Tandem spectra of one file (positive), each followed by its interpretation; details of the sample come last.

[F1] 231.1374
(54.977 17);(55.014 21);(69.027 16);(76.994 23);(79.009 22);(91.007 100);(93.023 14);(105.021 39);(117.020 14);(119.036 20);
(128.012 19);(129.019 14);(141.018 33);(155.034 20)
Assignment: Ion formula C15H19O2+; adduct and structure open. This scan alone may not settle the call. Some main peaks are unassigned, so the spectrum may be mixed. Observed at 3.2 min.

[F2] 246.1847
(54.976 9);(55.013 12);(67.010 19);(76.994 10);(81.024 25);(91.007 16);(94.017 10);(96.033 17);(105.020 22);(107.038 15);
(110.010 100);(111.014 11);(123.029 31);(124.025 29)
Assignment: Not annotated. Observed at 3.0 min.

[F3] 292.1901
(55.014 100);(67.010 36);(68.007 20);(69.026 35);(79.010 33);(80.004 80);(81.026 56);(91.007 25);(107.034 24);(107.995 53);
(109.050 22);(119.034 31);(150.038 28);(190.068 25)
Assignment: Ion formula C17H26NO3+; adduct and structure open. This scan alone may not settle the call. Some main peaks are unassigned, so the spectrum may be mixed. Observed at 2.8 min.

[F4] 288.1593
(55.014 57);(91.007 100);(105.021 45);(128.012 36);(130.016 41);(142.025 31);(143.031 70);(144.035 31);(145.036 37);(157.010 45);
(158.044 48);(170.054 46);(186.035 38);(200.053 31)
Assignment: Tentative composition C17H22NO3+. This scan alone may not settle the call. Some main peaks are unassigned, so the spectrum may be mixed. Observed at 2.8 min.

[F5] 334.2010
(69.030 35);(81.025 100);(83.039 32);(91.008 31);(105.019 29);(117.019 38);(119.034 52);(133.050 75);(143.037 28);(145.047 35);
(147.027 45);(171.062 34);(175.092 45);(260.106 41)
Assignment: Tentative composition C19H28NO4+. Some main peaks are unassigned, so the spectrum may be mixed. Observed at 2.8 min.

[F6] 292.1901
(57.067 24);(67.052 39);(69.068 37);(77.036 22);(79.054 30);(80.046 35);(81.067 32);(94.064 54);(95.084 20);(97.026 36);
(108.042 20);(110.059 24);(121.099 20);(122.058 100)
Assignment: Likely formula C17H25NO3 ([M+H]+, ion C17H26NO3+). Some main peaks are unassigned, so the spectrum may be mixed. Observed at 2.7 min.

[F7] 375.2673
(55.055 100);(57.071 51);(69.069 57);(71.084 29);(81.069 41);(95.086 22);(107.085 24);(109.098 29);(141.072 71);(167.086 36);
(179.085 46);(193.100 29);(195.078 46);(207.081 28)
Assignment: By mass alone: 95.086 C7H11+, 71.084 C5H11+, 69.069 C5H9+, 57.071 C4H9+, 55.055 C4H7+. Observed at 2.9 min.

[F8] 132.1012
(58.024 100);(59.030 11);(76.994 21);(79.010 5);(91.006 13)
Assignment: Tentative composition C6H14NO2+. Some main peaks are unassigned, so the spectrum may be mixed. Observed at 3.2 min.

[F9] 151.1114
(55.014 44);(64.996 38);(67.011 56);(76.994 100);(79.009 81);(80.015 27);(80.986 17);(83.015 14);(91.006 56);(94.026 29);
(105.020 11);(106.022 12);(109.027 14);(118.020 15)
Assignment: Ion formula C10H15O+; adduct and structure open. This scan alone may not settle the call. Some main peaks are unassigned, so the spectrum may be mixed. Observed at 2.6 min.

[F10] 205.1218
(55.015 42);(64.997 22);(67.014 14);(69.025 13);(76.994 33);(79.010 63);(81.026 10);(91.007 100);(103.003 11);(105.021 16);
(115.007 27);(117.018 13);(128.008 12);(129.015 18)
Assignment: Not annotated. Observed at 2.7 min.

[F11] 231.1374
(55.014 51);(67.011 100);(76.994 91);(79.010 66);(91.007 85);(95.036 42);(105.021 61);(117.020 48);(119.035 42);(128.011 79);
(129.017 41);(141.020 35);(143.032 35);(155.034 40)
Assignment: Tentative composition C15H19O2+. This spectrum alone may not be enough to confirm it. Some main peaks are unassigned, so the spectrum may be mixed. Observed at 3.0 min.

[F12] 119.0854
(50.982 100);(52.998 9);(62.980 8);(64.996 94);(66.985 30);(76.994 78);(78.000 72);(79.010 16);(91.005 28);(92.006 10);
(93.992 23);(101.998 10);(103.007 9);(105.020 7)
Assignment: Ion formula C9H11+; adduct and structure open. This scan alone may not settle the call. Some main peaks are unassigned, so the spectrum may be mixed. Observed at 2.8 min.

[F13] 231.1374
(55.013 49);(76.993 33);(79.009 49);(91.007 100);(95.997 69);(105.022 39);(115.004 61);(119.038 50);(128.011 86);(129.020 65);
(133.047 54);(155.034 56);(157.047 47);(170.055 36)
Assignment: Ion formula C15H19O2+; adduct and structure open. This scan alone may not settle the call. Some main peaks are unassigned, so the spectrum may be mixed. Observed at 3.1 min.

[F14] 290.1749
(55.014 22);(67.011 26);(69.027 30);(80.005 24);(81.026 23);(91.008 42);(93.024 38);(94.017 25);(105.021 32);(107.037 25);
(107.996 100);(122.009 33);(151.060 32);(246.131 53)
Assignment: Tentative composition C17H24NO3+. This scan alone may not settle the call. Some main peaks are unassigned, so the spectrum may be mixed. Observed at 2.6 min.

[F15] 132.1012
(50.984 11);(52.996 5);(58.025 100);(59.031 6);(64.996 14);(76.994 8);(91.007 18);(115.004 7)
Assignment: Tentative composition C6H14NO2+. Some main peaks are unassigned, so the spectrum may be mixed. Observed at 2.9 min.

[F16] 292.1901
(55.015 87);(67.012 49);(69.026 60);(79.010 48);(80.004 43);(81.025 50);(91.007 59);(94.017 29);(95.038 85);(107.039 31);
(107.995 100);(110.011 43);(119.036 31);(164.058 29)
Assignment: Ion formula C17H26NO3+; adduct and structure open. This scan alone may not settle the call. Some main peaks are unassigned, so the spectrum may be mixed. Observed at 2.8 min.

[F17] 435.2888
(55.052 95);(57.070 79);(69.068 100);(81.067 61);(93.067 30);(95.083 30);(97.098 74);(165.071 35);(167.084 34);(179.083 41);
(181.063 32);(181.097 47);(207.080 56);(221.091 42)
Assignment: By mass alone: 57.070 C4H9+. Observed at 2.9 min.

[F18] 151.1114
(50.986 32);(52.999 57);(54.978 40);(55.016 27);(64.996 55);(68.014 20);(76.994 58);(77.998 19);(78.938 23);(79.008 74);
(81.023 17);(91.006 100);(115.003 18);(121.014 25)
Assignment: Tentative composition C10H15O+. Another ion of the same compound would help confirm this. Some main peaks are unassigned, so the spectrum may be mixed. Observed at 3.1 min.

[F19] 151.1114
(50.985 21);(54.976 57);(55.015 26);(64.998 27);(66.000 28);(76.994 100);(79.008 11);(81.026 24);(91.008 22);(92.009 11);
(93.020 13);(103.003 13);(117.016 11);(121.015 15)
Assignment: Ion formula C10H15O+; adduct and structure open. This scan alone may not settle the call. Some main peaks are unassigned, so the spectrum may be mixed. Observed at 2.6 min.

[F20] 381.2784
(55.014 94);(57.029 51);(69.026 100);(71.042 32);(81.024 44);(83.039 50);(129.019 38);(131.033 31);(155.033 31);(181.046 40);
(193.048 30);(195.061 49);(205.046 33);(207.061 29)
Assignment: Tentative composition C24H38NaO2+. Another ion of the same compound would help confirm this. Some main peaks are unassigned, so the spectrum may be mixed. Observed at 2.9 min.

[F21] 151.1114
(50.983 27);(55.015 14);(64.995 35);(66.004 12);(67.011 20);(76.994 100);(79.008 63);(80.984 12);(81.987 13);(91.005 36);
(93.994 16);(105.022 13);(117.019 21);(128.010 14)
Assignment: Ion formula C10H15O+; adduct and structure open. This scan alone may not settle the call. Some main peaks are unassigned, so the spectrum may be mixed. Observed at 2.6 min.

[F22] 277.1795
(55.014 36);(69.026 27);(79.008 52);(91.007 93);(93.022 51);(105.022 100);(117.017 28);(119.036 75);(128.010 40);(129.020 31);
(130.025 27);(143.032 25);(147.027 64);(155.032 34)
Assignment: Ion formula C17H25O3+; adduct and structure open. This scan alone may not settle the call. Some main peaks are unassigned, so the spectrum may be mixed. Observed at 3.2 min.

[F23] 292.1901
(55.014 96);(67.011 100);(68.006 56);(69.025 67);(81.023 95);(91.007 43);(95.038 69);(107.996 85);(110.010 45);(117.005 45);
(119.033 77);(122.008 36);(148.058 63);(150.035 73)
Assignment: Ion formula C17H26NO3+; adduct and structure open. This scan alone may not settle the call. Some main peaks are unassigned, so the spectrum may be mixed. Observed at 2.8 min.

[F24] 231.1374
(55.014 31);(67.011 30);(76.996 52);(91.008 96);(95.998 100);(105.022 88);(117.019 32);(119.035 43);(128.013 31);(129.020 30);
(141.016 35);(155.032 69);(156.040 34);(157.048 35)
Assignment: Ion formula C15H19O2+; adduct and structure open. This scan alone may not settle the call. Some main peaks are unassigned, so the spectrum may be mixed. Observed at 3.1 min.

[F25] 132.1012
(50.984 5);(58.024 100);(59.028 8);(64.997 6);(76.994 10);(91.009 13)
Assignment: Tentative composition C6H14NO2+. Some main peaks are unassigned, so the spectrum may be mixed. Observed at 2.7 min.

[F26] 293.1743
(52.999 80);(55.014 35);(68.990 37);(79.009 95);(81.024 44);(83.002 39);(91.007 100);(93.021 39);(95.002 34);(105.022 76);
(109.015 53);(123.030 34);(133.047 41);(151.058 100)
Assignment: No confident match or formula. Observed at 2.6 min.

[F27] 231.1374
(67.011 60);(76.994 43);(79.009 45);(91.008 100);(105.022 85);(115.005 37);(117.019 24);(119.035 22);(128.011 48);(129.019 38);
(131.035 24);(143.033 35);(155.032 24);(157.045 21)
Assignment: Ion formula C15H19O2+; adduct and structure open. This scan alone may not settle the call. Some main peaks are unassigned, so the spectrum may be mixed. Observed at 3.1 min.

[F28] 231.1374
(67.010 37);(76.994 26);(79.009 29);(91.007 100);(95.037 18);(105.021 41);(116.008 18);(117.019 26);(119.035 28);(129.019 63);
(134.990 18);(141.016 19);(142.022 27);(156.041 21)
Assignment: Tentative composition C15H19O2+. Another ion of the same compound would help confirm this. Some main peaks are unassigned, so the spectrum may be mixed. Observed at 3.0 min.

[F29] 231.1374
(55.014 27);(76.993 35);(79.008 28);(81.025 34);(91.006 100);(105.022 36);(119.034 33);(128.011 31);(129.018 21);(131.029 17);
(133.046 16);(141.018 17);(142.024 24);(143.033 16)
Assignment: Tentative composition C15H19O2+. This spectrum alone may not be enough to confirm it. Some main peaks are unassigned, so the spectrum may be mixed. Observed at 3.0 min.

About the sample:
Organism listed for the study: Marine sponges, algae and tunicates
Study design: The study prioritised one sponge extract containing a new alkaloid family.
Run details: method: UPLC-QTOF MS/MS, Agilent 6545; extract: n-BuOH partition of EtOH extract; material: marine sponge n-BuOH extract
Data set: Marine Specimens Lab
Accession: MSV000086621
